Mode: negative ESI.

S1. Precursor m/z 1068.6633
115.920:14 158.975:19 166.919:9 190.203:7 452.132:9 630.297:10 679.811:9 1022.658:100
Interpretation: Ion formula probably C53H98NO20-. This scan alone may not settle the call. (p = 0.73) The spectrum may be mixed. Retention time: 6.1 min. Energy setting: 35.
Annotated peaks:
  1022.658 = C52H96NO18- (loss of CH2O2)
  630.297 = C26H48NO16-
  452.132 = C24H22NO8-

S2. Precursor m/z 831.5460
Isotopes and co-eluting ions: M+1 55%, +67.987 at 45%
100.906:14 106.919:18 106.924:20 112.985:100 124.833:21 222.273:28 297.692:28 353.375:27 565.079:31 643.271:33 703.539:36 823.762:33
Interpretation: Ion formula probably C41H81N2NaO11P-. Another ion of the same compound would help confirm this. Much of the strong signal is not assigned to this ion. Retention time: 6.1 min. Energy setting: 35.

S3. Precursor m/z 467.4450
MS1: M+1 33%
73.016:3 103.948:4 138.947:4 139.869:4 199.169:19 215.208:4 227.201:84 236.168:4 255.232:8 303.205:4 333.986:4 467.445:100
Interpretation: Likely formula C30H60O3 ([M-H]-, ion C30H59O3-). Likely class: Fatty Acyls. (p = 0.74). Retention time: 6.1 min. Energy setting: 35.
Annotated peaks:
  467.445 = C30H59O3- precursor
  255.232 = C16H31O2-
  227.201 = C14H27O2-
  199.169 = C12H23O2-
Candidates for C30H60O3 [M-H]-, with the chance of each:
  7% 16-hydroxyhexadecyl tetradecanoate, CCCCCCCCCCCCCC(=O)OCCCCCCCCCCCCCCCCO
  4% 2-hydroxyhexadecyl tetradecanoate, CCCCCCCCCCCCCCC(O)COC(=O)CCCCCCCCCCCCC
  89% not listed

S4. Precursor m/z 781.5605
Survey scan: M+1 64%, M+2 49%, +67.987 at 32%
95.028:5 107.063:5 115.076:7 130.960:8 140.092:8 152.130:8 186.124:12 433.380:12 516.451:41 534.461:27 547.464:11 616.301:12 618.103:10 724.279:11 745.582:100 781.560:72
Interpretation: Precursor loses HCl to 745.582. No formula scored well. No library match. Retention time: 6.1 min. Energy setting: 35.

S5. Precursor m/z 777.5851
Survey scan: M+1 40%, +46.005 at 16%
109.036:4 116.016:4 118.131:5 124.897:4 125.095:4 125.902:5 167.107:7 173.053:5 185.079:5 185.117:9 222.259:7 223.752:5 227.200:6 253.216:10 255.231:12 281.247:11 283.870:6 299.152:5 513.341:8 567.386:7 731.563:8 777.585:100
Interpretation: Ion formula probably C46H81O9-. Retention time: 6.1 min. Energy setting: 35.
Annotated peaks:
  777.585 = C46H81O9- precursor
  567.386 = C32H55O8-
  513.341 = C28H49O8-
  281.247 = C18H33O2-
  255.231 = C16H31O2-
  253.216 = C16H29O2-
  227.200 = C14H27O2-
  185.117 = C10H17O3-
  167.107 = C10H15O2-
  125.095 = C8H13O-

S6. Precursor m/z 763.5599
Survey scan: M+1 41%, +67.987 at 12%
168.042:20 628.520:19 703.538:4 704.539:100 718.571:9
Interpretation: Ion formula probably C40H80N2O9P-. (p = 0.78). Retention time: 6.0 min. Energy setting: 35.
Annotated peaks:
  703.538 = C38H76N2O7P- (loss of C2H4O2)
  168.042 = C4H11NO4P-

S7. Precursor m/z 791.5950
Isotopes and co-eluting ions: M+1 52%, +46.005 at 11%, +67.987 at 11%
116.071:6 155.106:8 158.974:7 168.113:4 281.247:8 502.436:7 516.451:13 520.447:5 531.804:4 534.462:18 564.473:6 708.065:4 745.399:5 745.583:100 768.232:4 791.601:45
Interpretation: Ion formula probably C47H83O9-. This scan alone may not settle the call. Retention time: 6.0 min. Energy setting: 35.

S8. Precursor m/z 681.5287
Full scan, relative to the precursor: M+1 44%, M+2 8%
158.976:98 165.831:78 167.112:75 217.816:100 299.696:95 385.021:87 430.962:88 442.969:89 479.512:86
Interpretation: Reads as inorganic or metal-containing ion. (p = 0.65). Retention time: 6.0 min. Energy setting: 35.

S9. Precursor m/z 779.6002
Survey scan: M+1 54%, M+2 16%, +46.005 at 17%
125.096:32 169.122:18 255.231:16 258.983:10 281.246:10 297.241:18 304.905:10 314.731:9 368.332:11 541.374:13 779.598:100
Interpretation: Likely formula C46H84O9 ([M-H]-, ion C46H83O9-). This scan alone may not settle the call. (p = 0.90). Retention time: 6.1 min. Energy setting: 35.
Annotated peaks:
  779.598 = C46H83O9- precursor
  541.374 = C30H53O8-
  297.241 = C18H33O3-
  281.246 = C18H33O2-
  255.231 = C16H31O2-
  169.122 = C10H17O2-
  125.096 = C8H13O-

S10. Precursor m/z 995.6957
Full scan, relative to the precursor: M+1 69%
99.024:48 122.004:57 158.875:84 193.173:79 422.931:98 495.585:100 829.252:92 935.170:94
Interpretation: Ion formula probably C56H100O12P-. This scan alone may not settle the call. Much of the strong signal is not assigned to this ion. Retention time: 6.1 min. Energy setting: 35.

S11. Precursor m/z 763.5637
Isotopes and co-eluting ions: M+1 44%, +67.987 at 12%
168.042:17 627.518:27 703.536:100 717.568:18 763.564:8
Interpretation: Ion formula probably C40H80N2O9P-. This scan alone may not settle the call. (p = 0.76). Retention time: 6.0 min. Energy setting: 35.
Annotated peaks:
  763.564 = C40H80N2O9P- precursor
  703.536 = C38H76N2O7P- (loss of C2H4O2)
  168.042 = C4H11NO4P-

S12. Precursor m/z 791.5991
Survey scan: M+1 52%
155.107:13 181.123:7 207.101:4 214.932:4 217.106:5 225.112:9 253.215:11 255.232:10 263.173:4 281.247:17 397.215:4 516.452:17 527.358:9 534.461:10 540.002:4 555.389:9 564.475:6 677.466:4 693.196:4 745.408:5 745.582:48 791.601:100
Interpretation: Ion formula probably C47H83O9-. This scan alone may not settle the call. (p = 0.88). Retention time: 6.2 min. Energy setting: 35.
Annotated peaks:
  791.601 = C47H83O9- precursor
  677.466 = C39H65O9-
  555.389 = C31H55O8-
  527.358 = C29H51O8-
  397.215 = C28H29O2-
  281.247 = C18H33O2-
  255.232 = C16H31O2-
  253.215 = C16H29O2-
  225.112 = C12H17O4-
  217.106 = C10H17O5-
  207.101 = C12H15O3-
  181.123 = C11H17O2-
  155.107 = C9H15O2-

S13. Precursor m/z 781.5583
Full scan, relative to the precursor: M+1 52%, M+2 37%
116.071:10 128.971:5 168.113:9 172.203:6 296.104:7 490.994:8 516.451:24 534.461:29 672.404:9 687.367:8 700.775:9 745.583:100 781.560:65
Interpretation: Precursor loses HCl to 745.583. No formula scored well. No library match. Retention time: 6.0 min. Energy setting: 35.

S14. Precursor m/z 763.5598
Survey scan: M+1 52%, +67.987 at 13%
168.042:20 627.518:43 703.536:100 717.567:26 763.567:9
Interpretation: Ion formula probably C40H80N2O9P-. This scan alone may not settle the call. (p = 0.76). Retention time: 6.1 min. Energy setting: 35.
Annotated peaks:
  703.536 = C38H76N2O7P- (loss of C2H4O2)
  168.042 = C4H11NO4P-

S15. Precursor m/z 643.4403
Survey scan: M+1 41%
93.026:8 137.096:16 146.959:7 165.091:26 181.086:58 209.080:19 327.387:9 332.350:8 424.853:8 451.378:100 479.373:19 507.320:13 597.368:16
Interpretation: Ion formula probably C35H63O10-. (p = 0.61). Retention time: 6.0 min. Energy setting: 35.
Annotated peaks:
  507.320 = C25H47O10-
  479.373 = C29H51O5-
  451.378 = C28H51O4-
  209.080 = C11H13O4-
  181.086 = C10H13O3-
  165.091 = C10H13O2-
  137.096 = C9H13O-

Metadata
Acquired on: Obitrap ID-X Tribrid
Run type: pooled QC
Method: HILIC, negative ESI, metabolomics
This injection: material: Bone
Title: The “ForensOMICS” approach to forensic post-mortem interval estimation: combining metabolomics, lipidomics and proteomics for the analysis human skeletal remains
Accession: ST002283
